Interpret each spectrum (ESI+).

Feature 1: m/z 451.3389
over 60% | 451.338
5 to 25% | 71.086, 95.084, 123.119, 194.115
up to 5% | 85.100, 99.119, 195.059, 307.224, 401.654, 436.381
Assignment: C25H48NaO5+; most likely C25H48O5 as [M+Na]+. No structure assigned. Elutes at 6.7 min.
Assigned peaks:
  451.338: C25H48NaO5+ precursor
  307.224: C17H32NaO3+
  71.086: C5H11+

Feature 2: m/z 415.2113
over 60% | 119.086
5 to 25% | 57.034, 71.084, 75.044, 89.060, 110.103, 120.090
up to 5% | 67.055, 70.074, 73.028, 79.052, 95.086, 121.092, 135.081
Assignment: C24H31O6+; most likely C24H30O6 as [M+H]+. No structure assigned. Elutes at 6.9 min.
Candidates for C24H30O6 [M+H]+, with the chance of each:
  Austinoneol, C=C1C2(C)CC3=C(C)C4(C=CC(=O)OC4(C)C)CCC3(C)C1(C(=O)OC)C(=O)C2O: 0.14
  none of these: 0.86
Assigned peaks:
  135.081: C9H11O+
  119.086: C9H11+
  95.086: C7H11+
  75.044: C3H7O2+
  57.034: C3H5O+

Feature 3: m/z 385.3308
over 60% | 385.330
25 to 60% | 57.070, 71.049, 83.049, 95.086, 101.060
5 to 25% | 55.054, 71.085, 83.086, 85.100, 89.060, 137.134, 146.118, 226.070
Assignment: C23H45O4+; most likely C23H44O4 as [M+H]+. No structure assigned. Class: Fatty Acyls. Elutes at 7.2 min.
Assigned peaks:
  385.330: C23H45O4+ precursor
  101.060: C5H9O2+
  95.086: C7H11+
  85.100: C6H13+
  83.086: C6H11+
  83.049: C5H7O+
  71.085: C5H11+
  71.049: C4H7O+
  57.070: C4H9+
  55.054: C4H7+

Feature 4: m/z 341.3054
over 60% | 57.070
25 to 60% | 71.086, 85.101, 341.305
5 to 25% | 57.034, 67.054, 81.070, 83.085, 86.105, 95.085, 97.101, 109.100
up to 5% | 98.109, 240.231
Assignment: Likely the lipid MG 18:0 (C21H42O4, [M+H-H2O]+). Elutes at 7.5 min.
Assigned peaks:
  341.305: C21H41O3+ precursor
  97.101: C7H13+
  95.085: C7H11+
  85.101: C6H13+
  83.085: C6H11+
  81.070: C6H9+
  71.086: C5H11+
  67.054: C5H7+
  57.070: C4H9+
  57.034: C3H5O+

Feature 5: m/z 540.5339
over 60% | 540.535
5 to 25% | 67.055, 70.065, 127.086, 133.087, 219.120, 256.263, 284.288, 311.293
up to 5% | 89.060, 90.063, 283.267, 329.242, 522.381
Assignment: Tentative composition C34H70NO3+. A better scan would help confirm this. Elutes at 7.8 min.

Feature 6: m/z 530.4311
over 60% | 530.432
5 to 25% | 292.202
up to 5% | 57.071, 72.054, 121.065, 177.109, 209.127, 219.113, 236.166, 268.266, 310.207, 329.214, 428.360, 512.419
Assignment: Tentative composition C32H56N3O3+. Another ion of the same compound would help confirm this. Elutes at 8.6 min.

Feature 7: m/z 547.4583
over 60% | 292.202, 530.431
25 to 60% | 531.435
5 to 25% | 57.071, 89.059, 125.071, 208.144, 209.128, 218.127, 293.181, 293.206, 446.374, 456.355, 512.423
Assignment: C32H59N4O3+; most likely C32H55N3O3 as [M+NH4]+. No structure assigned. Elutes at 8.6 min.
Candidates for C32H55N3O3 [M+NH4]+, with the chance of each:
  CCCCCCCCCCCCCCCC(=O)Nc1cc(NC(=O)C(C)(C)C)cc(NC(=O)C(C)(C)C)c1 (in silico): 0.18
  none of these: 0.82
Assigned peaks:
  530.431: C32H56N3O3+ (NH3 lost)
  446.374: C27H48N3O2+
  292.202: C16H26N3O2+
  209.128: C11H17N2O2+
  208.144: C11H18N3O+
  125.071: C6H9N2O+
  57.071: C4H9+

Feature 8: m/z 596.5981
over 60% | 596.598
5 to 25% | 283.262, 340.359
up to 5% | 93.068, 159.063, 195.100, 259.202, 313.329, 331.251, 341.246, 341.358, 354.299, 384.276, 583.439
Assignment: Tentative composition C38H78NO3+. Elutes at 8.8 min.

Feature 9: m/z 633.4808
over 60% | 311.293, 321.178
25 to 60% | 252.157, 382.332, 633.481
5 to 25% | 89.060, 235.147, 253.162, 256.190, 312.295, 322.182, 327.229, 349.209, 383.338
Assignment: Tentative composition C35H66N2NaO6+. Elutes at 9.0 min.
Assigned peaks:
  633.481: C35H66N2NaO6+ precursor
  382.332: C23H44NO3+
  349.209: C17H30N2NaO4+
  327.229: C20H32NaO2+
  321.178: C15H26N2NaO4+
  311.293: C20H39O2+
  256.190: C14H26NO3+
  252.157: C12H23NNaO3+

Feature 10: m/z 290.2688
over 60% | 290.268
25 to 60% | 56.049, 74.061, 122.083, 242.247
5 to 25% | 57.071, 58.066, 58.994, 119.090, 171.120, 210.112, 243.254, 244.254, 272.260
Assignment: [M+H]+ of C16H35NO3; a weak lead is N,N-bis(2-hydroxyethyl)dodecan-1-amine oxide, CCCCCCCCCCCC[N+]([O-])(CCO)CCO or something close to it. Class: Organonitrogen compounds. Elutes at 9.1 min.
Candidates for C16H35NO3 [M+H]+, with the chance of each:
  N,N-bis(2-hydroxyethyl)dodecan-1-amine oxide, CCCCCCCCCCCC[N+]([O-])(CCO)CCO: 0.29
  none of these: 0.71
Assigned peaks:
  290.268: C16H36NO3+ precursor
  242.247: C15H32NO+ (CH4O2 lost)
  74.061: C3H8NO+
  58.066: C3H8N+
  57.071: C4H9+
  56.049: C3H6N+

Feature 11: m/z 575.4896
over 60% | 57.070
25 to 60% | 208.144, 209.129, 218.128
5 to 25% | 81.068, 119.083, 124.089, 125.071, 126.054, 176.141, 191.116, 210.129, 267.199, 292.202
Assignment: C34H63N4O3+; most likely C34H59N3O3 as [M+NH4]+. No structure assigned. A better scan would help confirm this. Elutes at 9.4 min.
Candidates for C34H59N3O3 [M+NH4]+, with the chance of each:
  CCCCCCCCCCCCCCCCCC(=O)Nc1cc(NC(=O)C(C)(C)C)cc(NC(=O)C(C)(C)C)c1 (in silico): 0.14
  none of these: 0.86
Assigned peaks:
  292.202: C16H26N3O2+
  218.128: C12H16N3O+
  209.129: C11H17N2O2+
  208.144: C11H18N3O+
  126.054: C6H8NO2+
  125.071: C6H9N2O+
  57.070: C4H9+

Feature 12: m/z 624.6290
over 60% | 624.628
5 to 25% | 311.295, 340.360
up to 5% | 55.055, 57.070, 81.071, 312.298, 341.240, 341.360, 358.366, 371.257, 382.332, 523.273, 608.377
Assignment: The ion is C40H82NO3+. A better scan would help confirm this. Elutes at 9.5 min.

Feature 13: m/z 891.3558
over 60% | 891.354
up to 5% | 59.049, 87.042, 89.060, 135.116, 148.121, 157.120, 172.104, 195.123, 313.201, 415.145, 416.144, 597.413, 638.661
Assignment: Tentative composition C53H58NaO7P2+. Another ion of the same compound would help confirm this. Elutes at 9.9 min.

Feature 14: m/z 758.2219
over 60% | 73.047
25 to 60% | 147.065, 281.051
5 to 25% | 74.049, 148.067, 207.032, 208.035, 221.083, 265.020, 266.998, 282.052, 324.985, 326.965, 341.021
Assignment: Reads as siloxane background ion. Elutes at 10.3 min.

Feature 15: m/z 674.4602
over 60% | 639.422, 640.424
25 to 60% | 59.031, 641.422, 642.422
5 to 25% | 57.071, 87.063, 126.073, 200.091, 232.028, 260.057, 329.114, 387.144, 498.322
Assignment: Neutral losses: H2O + NH3 to 639.422. Elutes at 11.5 min.

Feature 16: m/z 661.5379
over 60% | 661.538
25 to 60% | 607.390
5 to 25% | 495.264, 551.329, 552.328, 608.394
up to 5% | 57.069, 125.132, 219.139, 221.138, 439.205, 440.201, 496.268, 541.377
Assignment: Tentative composition C39H74NaO6+. A better scan would help confirm this. Elutes at 12.0 min.

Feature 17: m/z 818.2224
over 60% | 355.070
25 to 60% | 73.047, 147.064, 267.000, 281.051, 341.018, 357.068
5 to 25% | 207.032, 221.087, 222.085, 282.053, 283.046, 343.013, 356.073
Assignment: No confident match or formula. Elutes at 12.8 min.

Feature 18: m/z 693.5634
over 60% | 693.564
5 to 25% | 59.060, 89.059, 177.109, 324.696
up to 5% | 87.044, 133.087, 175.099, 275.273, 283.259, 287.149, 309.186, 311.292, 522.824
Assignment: By mass alone: 89.059 C4H9O2+, 87.044 C4H7O2+. Elutes at 14.4 min.

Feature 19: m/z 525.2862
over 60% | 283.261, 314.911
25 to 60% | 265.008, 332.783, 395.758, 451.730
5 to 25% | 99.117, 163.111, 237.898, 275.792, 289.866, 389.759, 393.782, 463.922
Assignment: Tentative composition C22H46NaO12+. Another ion of the same compound would help confirm this. Elutes at 14.9 min.

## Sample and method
Organism: Tunicata
Mass spectrometer: 6545 Q-TOF LC/MS
Study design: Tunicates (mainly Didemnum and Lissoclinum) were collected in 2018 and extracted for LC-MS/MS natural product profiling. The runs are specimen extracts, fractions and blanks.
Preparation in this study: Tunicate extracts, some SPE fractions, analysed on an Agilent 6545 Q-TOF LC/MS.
Material: tunicate
Method: Agilent 6545 Q-TOF LC/MS
Dataset: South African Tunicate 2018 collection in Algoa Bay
